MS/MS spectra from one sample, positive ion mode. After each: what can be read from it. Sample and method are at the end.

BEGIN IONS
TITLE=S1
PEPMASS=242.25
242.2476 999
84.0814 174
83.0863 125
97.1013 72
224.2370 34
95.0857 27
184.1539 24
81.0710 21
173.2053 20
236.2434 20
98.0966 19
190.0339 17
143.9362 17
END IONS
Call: By mass alone: 98.0966 C6H12N+, 97.1013 C7H13+, 84.0814 C5H10N+, 83.0863 C6H11+. Often a marker: 84.0814 (lysine or pipecolate immonium); isomers are possible. RT = 7.5 min

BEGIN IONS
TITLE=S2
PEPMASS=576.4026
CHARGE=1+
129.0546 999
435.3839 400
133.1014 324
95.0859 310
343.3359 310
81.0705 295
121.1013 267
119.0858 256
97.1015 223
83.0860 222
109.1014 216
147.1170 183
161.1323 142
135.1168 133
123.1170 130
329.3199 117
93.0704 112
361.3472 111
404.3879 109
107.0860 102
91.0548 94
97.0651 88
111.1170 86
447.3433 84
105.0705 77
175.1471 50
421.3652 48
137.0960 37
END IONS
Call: By mass alone: 133.1014 C10H13+, 121.1013 C9H13+, 119.0858 C9H11+, 109.1014 C8H13+, 97.1015 C7H13+, 95.0859 C7H11+, 83.0860 C6H11+, 81.0705 C6H9+. RT = 7.5 min

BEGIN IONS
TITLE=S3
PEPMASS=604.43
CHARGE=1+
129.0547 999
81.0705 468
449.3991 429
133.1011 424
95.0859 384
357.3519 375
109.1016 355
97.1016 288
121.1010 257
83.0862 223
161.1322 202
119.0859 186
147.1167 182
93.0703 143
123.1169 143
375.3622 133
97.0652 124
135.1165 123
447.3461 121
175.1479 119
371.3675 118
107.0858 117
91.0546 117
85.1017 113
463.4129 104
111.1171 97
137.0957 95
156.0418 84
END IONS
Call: By mass alone: 133.1011 C10H13+, 129.0547 C6H9O3+, 121.1010 C9H13+, 109.1016 C8H13+, 97.1016 C7H13+, 95.0859 C7H11+, 83.0862 C6H11+, 81.0705 C6H9+. RT = 7.5 min

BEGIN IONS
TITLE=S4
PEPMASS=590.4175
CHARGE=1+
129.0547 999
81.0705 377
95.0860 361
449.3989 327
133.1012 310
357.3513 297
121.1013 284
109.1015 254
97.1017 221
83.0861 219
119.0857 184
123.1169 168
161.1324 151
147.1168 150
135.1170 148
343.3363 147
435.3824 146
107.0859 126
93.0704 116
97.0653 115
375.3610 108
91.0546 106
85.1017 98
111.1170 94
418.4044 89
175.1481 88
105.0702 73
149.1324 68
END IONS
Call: By mass alone: 133.1012 C10H13+, 121.1013 C9H13+, 119.0857 C9H11+, 109.1015 C8H13+, 97.1017 C7H13+, 95.0860 C7H11+, 83.0861 C6H11+, 81.0705 C6H9+. RT = 7.5 min

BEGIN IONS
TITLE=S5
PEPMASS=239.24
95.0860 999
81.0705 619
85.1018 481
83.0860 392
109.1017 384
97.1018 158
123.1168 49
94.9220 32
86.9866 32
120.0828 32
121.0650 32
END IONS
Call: No annotation. RT = 7.5 min

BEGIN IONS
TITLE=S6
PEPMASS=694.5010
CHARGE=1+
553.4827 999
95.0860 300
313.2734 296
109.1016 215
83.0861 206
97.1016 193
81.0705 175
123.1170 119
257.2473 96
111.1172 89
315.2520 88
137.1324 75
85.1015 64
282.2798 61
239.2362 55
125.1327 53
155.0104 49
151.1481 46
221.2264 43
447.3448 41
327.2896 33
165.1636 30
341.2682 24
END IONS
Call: By mass alone: 137.1324 C10H17+, 123.1170 C9H15+, 111.1172 C8H15+, 109.1016 C8H13+, 97.1016 C7H13+, 95.0860 C7H11+, 83.0861 C6H11+, 81.0705 C6H9+. RT = 7.5 min

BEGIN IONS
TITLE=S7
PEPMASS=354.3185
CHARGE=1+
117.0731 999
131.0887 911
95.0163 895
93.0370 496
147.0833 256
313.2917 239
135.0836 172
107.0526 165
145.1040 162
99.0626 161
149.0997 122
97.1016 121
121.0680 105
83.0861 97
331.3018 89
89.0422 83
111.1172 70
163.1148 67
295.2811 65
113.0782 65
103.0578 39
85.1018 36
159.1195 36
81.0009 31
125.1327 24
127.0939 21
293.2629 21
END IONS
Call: By mass alone: 111.1172 C8H15+, 97.1016 C7H13+, 83.0861 C6H11+. RT = 7.5 min

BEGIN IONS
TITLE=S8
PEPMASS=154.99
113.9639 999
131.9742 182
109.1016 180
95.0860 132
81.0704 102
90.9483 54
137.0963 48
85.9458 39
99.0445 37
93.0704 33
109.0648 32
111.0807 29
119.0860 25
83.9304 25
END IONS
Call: Probably not a sample metabolite as such: iron adduct ion, FeC4H7N2O+. Confidence 0.92. RT = 7.5 min

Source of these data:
Sample origin: Streptomyces albus
Acquired on: Q Exactive
Preparation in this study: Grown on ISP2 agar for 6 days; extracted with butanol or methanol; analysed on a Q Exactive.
Sample metadata: time: 6 days; strain: ATCC 21838; medium: ISP2 agar; extract: methanol
Data set: Streptomyces albus ATCC 21838
